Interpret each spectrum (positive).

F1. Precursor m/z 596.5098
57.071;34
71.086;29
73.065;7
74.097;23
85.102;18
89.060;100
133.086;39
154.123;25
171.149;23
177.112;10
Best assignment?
Tentative composition C32H70NO8+. Likely class: Organooxygen compounds. Retention 11.9 min.
Annotated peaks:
  57.071 C4H9+
  71.086 C5H11+
  73.065 C4H9O+
  85.102 C6H13+
  154.123 C9H16NO+

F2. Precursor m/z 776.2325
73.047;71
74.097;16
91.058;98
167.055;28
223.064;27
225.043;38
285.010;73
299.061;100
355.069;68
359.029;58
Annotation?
Likely siloxane background ion. Retention 11.9 min.

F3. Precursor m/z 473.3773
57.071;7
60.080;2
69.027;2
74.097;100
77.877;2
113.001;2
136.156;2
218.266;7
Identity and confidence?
Low-mass fragments fit 74.097 C4H12N+. Formula candidates: C26H53N2O3S+ (score 0.23, explains 44%). Retention 12.0 min.

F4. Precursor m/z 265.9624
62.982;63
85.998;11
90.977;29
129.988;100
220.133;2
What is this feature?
Likely inorganic or metal-containing ion. Retention 12.1 min.

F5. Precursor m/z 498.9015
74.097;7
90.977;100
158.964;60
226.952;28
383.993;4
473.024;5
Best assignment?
Probably not a sample metabolite as such: salt cluster ion, C7H3O10F6Na6+. Retention 12.1 min.

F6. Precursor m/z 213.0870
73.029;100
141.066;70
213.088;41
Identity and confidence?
C9H13N2O4+; most likely C9H12N2O4 as [M+H]+. No structure assigned. Retention 12.1 min.
Annotated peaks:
  73.029 C3H5O2+
  141.066 C6H9N2O2+ loss of C3H4O2
  213.088 C9H13N2O4+ precursor

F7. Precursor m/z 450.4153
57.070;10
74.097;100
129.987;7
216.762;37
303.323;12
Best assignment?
Low-mass fragments fit 74.097 C4H12N+, 57.070 C4H9+. Retention 12.1 min.

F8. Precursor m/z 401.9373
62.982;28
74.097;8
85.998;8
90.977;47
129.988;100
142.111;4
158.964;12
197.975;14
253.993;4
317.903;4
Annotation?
Likely inorganic or metal-containing ion. Retention 12.1 min.

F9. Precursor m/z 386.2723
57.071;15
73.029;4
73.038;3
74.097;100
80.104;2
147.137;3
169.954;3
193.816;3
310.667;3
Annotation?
Formula candidates: C21H40NO3S+ (score 0.72, explains 61%). The first would be C21H39NO3S as [M+H]+. If C21H40NO3S+: fragments: 74.097 C4H12N+, 57.071 C4H9+. Retention 12.2 min.

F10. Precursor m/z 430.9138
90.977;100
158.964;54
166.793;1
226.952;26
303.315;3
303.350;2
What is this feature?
Probably not a sample metabolite as such: salt cluster ion, C6H6O12Na7+. Retention 12.3 min.

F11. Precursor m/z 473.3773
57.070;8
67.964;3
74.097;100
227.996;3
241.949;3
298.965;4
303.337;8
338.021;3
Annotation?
Low-mass fragments fit 74.097 C4H12N+, 57.070 C4H9+. Formula candidates: C26H53N2O3S+ (score 0.26, explains 51%). Retention 12.4 min.

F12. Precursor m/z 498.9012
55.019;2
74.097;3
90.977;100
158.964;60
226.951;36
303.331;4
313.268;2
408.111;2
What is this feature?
Probably not a sample metabolite as such: salt cluster ion, C7H3O10F6Na6+. Retention 12.4 min.

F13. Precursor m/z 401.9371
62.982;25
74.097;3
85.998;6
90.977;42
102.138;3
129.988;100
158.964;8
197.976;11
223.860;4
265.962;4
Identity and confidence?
Likely inorganic or metal-containing ion. Retention 12.5 min.

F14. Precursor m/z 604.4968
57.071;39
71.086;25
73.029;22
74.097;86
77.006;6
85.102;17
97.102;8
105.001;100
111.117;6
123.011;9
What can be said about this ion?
Tentative composition C34H70NO5S+. Retention 12.5 min.
Annotated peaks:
  57.071 C4H9+
  71.086 C5H11+
  73.029 C3H5O2+
  77.006 C2H5OS+
  85.102 C6H13+
  97.102 C7H13+
  105.001 C3H5O2S+
  111.117 C8H15+
  123.011 C3H7O3S+

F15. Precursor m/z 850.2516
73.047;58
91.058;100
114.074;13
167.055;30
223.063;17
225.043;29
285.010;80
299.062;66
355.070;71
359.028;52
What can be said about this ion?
Likely siloxane background ion. Retention 12.6 min.

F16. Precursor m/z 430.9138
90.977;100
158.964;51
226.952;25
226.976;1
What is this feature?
Probably not a sample metabolite as such: salt cluster ion, C6H6O12Na7+. Retention 12.6 min.

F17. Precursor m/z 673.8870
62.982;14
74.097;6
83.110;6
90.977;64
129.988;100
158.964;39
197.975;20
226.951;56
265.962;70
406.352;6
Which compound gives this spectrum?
Likely inorganic or metal-containing ion. Retention 12.7 min.

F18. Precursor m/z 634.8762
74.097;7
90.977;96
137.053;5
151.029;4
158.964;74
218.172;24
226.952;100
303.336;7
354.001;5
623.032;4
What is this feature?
Likely inorganic or metal-containing ion. Retention 12.7 min.

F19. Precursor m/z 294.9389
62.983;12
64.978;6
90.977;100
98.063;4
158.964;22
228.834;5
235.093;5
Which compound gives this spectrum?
Likely inorganic or metal-containing ion. Retention 12.8 min.

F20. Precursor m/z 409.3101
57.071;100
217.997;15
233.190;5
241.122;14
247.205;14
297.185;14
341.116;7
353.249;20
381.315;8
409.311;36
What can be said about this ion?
C28H41O2+; most likely C28H40O2 as [M+H]+. No structure assigned. Retention 12.8 min.
Annotated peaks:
  57.071 C4H9+
  233.190 C16H25O+
  247.205 C17H27O+
  297.185 C20H25O2+
  353.249 C24H33O2+ loss of C4H8
  381.315 C27H41O+ loss of CO
  409.311 C28H41O2+ precursor
Chance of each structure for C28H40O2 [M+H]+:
  CC(C)(C)C1=CC(=C2C=C(C(C)(C)C)C(=O)C(C(C)(C)C)=C2)C=C(C(C)(C)C)C1=O 48%
  CC(C)(C)C1=CC(=C2C=C(C(C)(C)C)C=C(C(C)(C)C)C2=O)C(=O)C(C(C)(C)C)=C1 8%
  CC(C)(C)C1=CC(=O)C=C(C(C)(C)C)C1=C1C(C(C)(C)C)=CC(=O)C=C1C(C)(C)C 5%
  CC(C)(C)C1=CC(=C2C=C(C(C)(C)C)C(=O)C(C(C)(C)C)=C2)C(=O)C(C(C)(C)C)=C1 5%
  CC(C)CC1=CC(=C2C=C(C(C)(C)C)C(=O)C(C(C)(C)C)=C2)C=C(CC(C)C)C1=O 4%
  not listed 30%

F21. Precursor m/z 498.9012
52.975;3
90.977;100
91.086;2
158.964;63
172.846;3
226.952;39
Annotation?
Probably not a sample metabolite as such: salt cluster ion, C7H3O10F6Na6+. Retention 12.8 min.

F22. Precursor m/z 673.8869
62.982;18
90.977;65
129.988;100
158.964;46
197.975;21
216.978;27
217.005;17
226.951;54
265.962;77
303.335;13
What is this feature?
Likely inorganic or metal-containing ion. Retention 13.0 min.

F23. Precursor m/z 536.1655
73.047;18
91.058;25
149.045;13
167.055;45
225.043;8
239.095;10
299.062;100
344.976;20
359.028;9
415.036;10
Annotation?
Likely siloxane background ion. Retention 13.1 min.

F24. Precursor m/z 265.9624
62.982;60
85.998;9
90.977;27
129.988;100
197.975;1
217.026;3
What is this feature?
Likely inorganic or metal-containing ion. Retention 13.2 min.

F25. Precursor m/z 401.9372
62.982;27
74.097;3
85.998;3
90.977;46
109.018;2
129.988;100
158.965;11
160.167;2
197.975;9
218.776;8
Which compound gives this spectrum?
Likely inorganic or metal-containing ion. Retention 13.2 min.

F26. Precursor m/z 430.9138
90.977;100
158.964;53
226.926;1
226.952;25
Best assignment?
Probably not a sample metabolite as such: salt cluster ion, C6H6O12Na7+. Retention 13.2 min.

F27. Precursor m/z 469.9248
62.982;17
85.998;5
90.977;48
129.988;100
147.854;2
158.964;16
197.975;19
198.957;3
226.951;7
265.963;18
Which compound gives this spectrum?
Likely inorganic or metal-containing ion. Retention 13.3 min.

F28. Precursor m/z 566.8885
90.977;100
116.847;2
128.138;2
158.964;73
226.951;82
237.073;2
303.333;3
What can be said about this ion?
Likely inorganic or metal-containing ion. Retention 13.4 min.

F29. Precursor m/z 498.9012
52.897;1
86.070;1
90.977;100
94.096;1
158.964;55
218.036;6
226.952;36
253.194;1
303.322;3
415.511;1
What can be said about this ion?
Probably not a sample metabolite as such: salt cluster ion, C7H3O10F6Na6+. Retention 13.4 min.

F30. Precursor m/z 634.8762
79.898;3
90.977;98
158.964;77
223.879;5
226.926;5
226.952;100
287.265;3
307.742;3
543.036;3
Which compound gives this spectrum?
Likely inorganic or metal-containing ion. Retention 13.4 min.

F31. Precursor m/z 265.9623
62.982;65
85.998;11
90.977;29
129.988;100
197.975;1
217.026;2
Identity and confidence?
Likely inorganic or metal-containing ion. Retention 13.6 min.

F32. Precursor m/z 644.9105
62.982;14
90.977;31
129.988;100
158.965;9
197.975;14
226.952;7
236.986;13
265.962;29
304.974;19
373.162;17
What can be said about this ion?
Likely inorganic or metal-containing ion. Retention 13.6 min.

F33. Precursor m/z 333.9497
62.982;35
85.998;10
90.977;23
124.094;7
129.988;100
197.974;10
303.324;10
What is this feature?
Likely inorganic or metal-containing ion. Retention 13.6 min.

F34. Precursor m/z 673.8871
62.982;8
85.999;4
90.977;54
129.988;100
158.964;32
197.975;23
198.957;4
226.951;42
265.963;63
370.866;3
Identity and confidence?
Likely inorganic or metal-containing ion. Retention 13.7 min.

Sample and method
MS platform: Q Exactive HF
Study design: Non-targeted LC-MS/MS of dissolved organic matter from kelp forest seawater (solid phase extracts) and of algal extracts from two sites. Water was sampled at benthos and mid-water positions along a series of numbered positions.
Run type: blank
Project: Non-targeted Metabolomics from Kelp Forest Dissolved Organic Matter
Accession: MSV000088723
